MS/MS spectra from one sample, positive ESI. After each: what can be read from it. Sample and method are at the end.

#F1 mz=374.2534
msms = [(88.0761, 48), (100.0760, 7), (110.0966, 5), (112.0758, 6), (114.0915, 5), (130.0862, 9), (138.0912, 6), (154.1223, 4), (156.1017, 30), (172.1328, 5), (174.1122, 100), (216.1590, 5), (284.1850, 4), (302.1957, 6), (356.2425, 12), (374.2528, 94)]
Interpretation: Assigned ions: 174.1122 C8H16NO3+, 156.1017 C8H14NO2+, 88.0761 C4H10NO+. C19H36NO6+; most likely C19H35NO6 as [M+H]+. No structure assigned. Eluted at 4.1 min.

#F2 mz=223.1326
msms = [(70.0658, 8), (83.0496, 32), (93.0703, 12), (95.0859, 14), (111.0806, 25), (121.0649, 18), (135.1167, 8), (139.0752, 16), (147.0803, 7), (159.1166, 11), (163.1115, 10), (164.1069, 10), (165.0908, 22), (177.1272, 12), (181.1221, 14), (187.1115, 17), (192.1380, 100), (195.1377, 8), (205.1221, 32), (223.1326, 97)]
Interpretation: Neutral losses: H2O to 205.1221, 2 H2O to 187.1115, C2H2O to 181.1221, CH2O2 to 177.1272. Assigned ions: 205.1221 C13H17O2+, 187.1115 C13H15O+, 165.0908 C10H13O2+, 121.0649 C8H9O+, 111.0806 C7H11O+, 83.0496 C5H7O+. C13H19O3+; most likely C13H18O3 as [M+H]+. No structure assigned. Eluted at 4.1 min.

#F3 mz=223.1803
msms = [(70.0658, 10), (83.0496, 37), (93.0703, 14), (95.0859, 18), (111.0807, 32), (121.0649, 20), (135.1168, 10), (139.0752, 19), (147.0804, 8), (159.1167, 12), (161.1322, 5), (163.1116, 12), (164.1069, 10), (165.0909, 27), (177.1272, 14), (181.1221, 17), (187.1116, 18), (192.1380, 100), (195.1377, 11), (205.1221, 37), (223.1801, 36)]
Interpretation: Neutral losses: CH5N to 192.1380, C3H9N to 164.1069. Main product ions: 192.1380 C12H18NO+, 121.0649 C8H9O+, 111.0807 C7H11O+, 95.0859 C7H11+, 93.0703 C7H9+, 83.0496 C5H7O+. C13H23N2O+; most likely C13H22N2O as [M+H]+. No structure assigned. Eluted at 4.1 min.

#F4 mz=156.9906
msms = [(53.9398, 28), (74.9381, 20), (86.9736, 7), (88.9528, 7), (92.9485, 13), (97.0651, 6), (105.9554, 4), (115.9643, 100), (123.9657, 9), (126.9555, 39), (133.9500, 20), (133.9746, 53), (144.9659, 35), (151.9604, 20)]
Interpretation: Likely inorganic or metal-containing ion. Eluted at 4.1 min.

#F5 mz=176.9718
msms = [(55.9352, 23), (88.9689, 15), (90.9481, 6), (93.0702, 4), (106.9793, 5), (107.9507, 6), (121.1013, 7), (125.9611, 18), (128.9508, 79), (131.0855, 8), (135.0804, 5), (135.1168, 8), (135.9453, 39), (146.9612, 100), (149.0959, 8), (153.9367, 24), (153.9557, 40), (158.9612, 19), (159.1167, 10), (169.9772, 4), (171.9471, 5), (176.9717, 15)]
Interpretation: Likely inorganic or metal-containing ion. Eluted at 4.1 min.

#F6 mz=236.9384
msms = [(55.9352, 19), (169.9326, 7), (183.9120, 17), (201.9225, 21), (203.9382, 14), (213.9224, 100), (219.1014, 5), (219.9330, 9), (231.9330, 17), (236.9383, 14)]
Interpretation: Likely inorganic or metal-containing ion. Eluted at 4.1 min.

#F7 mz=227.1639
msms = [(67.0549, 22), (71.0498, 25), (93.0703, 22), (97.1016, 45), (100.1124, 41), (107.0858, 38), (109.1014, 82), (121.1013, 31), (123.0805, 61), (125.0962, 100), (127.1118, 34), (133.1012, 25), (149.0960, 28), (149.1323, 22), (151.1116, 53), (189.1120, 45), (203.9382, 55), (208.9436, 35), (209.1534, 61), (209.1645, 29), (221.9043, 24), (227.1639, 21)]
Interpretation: Neutral losses: H2O to 209.1534. Fragment formulas: 209.1534 C13H21O2+, 125.0962 C8H13O+, 109.1014 C8H13+. C13H23O3+; most likely C13H22O3 as [M+H]+. No structure assigned. Eluted at 4.2 min.

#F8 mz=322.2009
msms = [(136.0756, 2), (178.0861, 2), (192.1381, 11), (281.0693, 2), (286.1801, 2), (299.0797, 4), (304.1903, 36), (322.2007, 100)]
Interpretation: Neutral losses: H2O to 304.1903. Fragments: 304.1903 C18H26NO3+, 286.1801 C18H24NO2+, 192.1381 C12H18NO+, 178.0861 C10H12NO2+, 136.0756 C8H10NO+. C18H28NO4+; most likely C18H27NO4 as [M+H]+. No structure assigned. Eluted at 4.2 min.

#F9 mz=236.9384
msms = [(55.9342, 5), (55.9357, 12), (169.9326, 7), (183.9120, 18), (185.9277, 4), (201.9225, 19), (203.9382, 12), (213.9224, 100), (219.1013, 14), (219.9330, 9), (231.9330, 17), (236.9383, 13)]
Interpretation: Likely inorganic or metal-containing ion. Eluted at 4.2 min.

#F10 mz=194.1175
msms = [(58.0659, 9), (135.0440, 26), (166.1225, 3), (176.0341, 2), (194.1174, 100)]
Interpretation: Neutral losses: CO to 166.1225, C3H9N to 135.0440. Main product ions: 166.1225 C10H16NO+, 135.0440 C8H7O2+, 58.0659 C3H8N+. [M]+ of C11H16NO2; a weak lead is (4-carboxyphenyl)methyl-trimethylazanium, C[N+](C)(C)Cc1ccc(C(=O)O)cc1 or something close to it. Eluted at 4.3 min.
Possible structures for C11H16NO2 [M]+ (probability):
  (4-carboxyphenyl)methyl-trimethylazanium, C[N+](C)(C)Cc1ccc(C(=O)O)cc1, p=0.34
  (3-carboxyphenyl)methyl-trimethylazanium, C[N+](C)(C)Cc1cccc(C(=O)O)c1, p=0.06
  something else, p=0.60

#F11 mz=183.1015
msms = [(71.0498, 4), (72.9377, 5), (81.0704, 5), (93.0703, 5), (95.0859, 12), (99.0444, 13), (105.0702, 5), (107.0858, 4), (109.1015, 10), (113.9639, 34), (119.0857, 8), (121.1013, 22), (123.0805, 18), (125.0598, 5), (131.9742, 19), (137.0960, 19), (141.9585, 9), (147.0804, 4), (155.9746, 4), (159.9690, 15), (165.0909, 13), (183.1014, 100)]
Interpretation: Neutral losses: H2O to 165.0909, CH2O2 to 137.0960, C2H4O2 to 123.0805, C2H2O3 to 109.1015. Fragments: 137.0960 C9H13O+, 123.0805 C8H11O+, 121.1013 C9H13+. C10H15O3+; most likely C10H14O3 as [M+H]+. No structure assigned. Eluted at 4.3 min.

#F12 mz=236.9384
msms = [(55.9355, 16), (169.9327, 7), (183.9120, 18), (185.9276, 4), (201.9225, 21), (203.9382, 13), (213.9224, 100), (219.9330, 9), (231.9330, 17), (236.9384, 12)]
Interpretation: Likely inorganic or metal-containing ion. Eluted at 4.3 min.

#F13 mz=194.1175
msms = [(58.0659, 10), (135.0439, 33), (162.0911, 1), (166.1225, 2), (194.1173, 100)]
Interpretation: Neutral losses: C3H9N to 135.0439. Fragments: 166.1225 C10H16NO+, 162.0911 C10H12NO+, 135.0439 C8H7O2+, 58.0659 C3H8N+. [M]+ of C11H16NO2; a weak lead is (4-carboxyphenyl)methyl-trimethylazanium, C[N+](C)(C)Cc1ccc(C(=O)O)cc1 or something close to it. Eluted at 4.4 min.
Possible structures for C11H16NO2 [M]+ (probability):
  (4-carboxyphenyl)methyl-trimethylazanium, C[N+](C)(C)Cc1ccc(C(=O)O)cc1, p=0.34
  (3-carboxyphenyl)methyl-trimethylazanium, C[N+](C)(C)Cc1cccc(C(=O)O)c1, p=0.06
  something else, p=0.60

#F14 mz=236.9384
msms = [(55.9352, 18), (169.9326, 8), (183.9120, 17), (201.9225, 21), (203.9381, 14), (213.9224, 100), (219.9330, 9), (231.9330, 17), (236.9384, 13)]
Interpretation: Likely inorganic or metal-containing ion. Eluted at 4.5 min.

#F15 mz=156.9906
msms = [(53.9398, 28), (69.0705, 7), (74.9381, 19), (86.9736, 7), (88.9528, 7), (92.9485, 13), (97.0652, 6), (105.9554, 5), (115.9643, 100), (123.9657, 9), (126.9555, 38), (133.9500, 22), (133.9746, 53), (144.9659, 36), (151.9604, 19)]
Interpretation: Likely inorganic or metal-containing ion. Eluted at 4.5 min.

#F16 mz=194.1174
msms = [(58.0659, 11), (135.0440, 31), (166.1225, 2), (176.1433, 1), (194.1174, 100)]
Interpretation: Neutral losses: C3H9N to 135.0440. Main product ions: 135.0440 C8H7O2+, 58.0659 C3H8N+. [M]+ of C11H16NO2; a weak lead is (4-carboxyphenyl)methyl-trimethylazanium, C[N+](C)(C)Cc1ccc(C(=O)O)cc1 or something close to it. Eluted at 4.5 min.
Possible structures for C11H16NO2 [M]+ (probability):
  (4-carboxyphenyl)methyl-trimethylazanium, C[N+](C)(C)Cc1ccc(C(=O)O)cc1, p=0.35
  (3-carboxyphenyl)methyl-trimethylazanium, C[N+](C)(C)Cc1cccc(C(=O)O)c1, p=0.06
  something else, p=0.59

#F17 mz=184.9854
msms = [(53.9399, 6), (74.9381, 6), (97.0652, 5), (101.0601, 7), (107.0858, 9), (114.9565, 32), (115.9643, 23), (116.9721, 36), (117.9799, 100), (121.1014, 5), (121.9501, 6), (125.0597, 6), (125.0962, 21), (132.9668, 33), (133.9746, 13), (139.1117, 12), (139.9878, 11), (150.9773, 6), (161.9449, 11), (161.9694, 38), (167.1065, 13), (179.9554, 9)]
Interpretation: Likely inorganic or metal-containing ion. Eluted at 4.5 min.

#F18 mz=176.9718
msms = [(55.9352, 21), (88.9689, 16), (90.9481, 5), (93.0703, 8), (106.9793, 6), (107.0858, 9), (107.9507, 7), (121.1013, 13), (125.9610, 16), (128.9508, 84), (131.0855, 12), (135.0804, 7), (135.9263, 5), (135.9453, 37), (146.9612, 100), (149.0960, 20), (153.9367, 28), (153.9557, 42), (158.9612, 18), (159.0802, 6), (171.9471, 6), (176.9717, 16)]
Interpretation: Likely inorganic or metal-containing ion. Eluted at 4.5 min.

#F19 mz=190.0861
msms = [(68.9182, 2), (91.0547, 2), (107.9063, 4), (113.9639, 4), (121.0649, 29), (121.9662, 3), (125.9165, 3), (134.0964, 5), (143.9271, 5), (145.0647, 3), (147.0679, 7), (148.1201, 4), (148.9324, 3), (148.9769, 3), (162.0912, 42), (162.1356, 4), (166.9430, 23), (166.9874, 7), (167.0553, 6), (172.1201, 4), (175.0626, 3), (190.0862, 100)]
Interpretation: Neutral losses: CO to 162.0912. Fragments: 162.0912 C10H12NO+, 145.0647 C10H9O+, 134.0964 C9H12N+, 121.0649 C8H9O+. C11H12NO2+; most likely C11H11NO2 as [M+H]+. No structure assigned. Eluted at 4.5 min.

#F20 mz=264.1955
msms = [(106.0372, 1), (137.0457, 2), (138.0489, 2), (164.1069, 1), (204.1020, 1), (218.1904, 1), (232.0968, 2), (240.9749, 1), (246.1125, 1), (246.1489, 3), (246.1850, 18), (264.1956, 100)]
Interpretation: Neutral losses: H2O to 246.1850. Formula candidates: C16H26NO2+ (36% of fragment height). Top candidate: [M+H]+ of C16H25NO2. Assuming C16H26NO2+: peaks explained: 246.1850 C16H24NO+, 218.1904 C15H24N+, 164.1069 C10H14NO+. Eluted at 4.5 min.

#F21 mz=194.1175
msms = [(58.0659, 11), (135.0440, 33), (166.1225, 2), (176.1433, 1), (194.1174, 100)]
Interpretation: Neutral losses: C3H9N to 135.0440. Fragments: 166.1225 C10H16NO+, 135.0440 C8H7O2+, 58.0659 C3H8N+. [M]+ of C11H16NO2; a weak lead is (4-carboxyphenyl)methyl-trimethylazanium, C[N+](C)(C)Cc1ccc(C(=O)O)cc1 or something close to it. Eluted at 4.6 min.
Possible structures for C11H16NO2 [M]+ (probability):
  (4-carboxyphenyl)methyl-trimethylazanium, C[N+](C)(C)Cc1ccc(C(=O)O)cc1, p=0.35
  (3-carboxyphenyl)methyl-trimethylazanium, C[N+](C)(C)Cc1cccc(C(=O)O)c1, p=0.06
  something else, p=0.59

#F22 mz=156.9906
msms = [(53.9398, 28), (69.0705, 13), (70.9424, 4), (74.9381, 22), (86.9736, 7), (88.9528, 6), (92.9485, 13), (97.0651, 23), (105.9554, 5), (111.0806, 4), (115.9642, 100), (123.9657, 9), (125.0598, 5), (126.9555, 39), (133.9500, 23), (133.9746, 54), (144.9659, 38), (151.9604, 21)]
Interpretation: Likely inorganic or metal-containing ion. Eluted at 4.6 min.

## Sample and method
Source given for the study: environmental samples
Mass spectrometer: QExactive+
Run details: material: seawater DOM extract (SPE PPL) mixed with algal extract; treatment: algal extract only
Study: DOM LCMS Interlab Ring Trial - Lab 9
Tags: Interlab DOM LCMS ring trial
Accession: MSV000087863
